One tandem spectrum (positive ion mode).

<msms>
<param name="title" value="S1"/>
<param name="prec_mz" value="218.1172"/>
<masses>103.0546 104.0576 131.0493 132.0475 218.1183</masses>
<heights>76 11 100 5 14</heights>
<assignment>"C8H7+" "" "C9H7O+" "" "C13H16NO2+ (precursor)"</assignment>
</msms>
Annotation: Best ion formula, uncertain: C13H16NO2+. Class: Cinnamic acids and derivatives. Estimated probability 0.79. Retention time: 4.1 min.

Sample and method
Source given for the study: food metagenome
Instrument: maXis
Run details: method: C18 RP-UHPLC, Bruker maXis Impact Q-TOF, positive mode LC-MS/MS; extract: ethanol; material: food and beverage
Data set: Global Foodomics dataset 3500
Tags: food
